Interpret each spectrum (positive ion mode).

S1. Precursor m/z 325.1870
138.102 2
166.098 69 C8H12N3O+
212.103 3 C9H14N3O3+
279.136 3 C14H19N2O4+ (loss of CH6N2)
279.181 14 C14H23N4O2+ (loss of CH2O2)
325.187 100 precursor
ID: Ion C15H25N4O4+, likely [M+H]+ of C15H24N4O4; structure open. Likely class: Carboxylic acids and derivatives. tR 5.7 min.

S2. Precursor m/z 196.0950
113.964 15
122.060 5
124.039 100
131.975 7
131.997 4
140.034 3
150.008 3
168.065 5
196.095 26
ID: Ion formula C8H15NNaO3+; adduct and structure open. This ion alone may not settle the call. tR 5.8 min.

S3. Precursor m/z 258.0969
130.065 29 C9H8N+
144.029 59 C5H6NO4+
144.066 16 C6H10NO3+
156.065 3
198.076 52 C9H12NO4+ (loss of C2H4O2)
212.093 48 C10H14NO4+ (loss of CH2O2)
212.128 100
226.071 34 C10H12NO5+ (loss of CH4O)
240.087 25 C11H14NO5+ (loss of H2O)
258.097 60 precursor
ID: Best ion formula, uncertain: C11H16NO6+. Likely class: Carboxylic acids and derivatives. tR 5.8 min.

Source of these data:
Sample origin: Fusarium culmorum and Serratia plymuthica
Acquired on: Q-Exactive
Preparation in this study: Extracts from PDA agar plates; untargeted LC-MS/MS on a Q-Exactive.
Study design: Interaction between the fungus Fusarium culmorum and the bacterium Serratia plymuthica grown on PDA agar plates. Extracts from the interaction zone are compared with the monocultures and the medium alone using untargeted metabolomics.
Run details: treatment: co-culture interaction zone; medium: PDA agar
Title: Fusarium - Serratia Interaction
Keywords: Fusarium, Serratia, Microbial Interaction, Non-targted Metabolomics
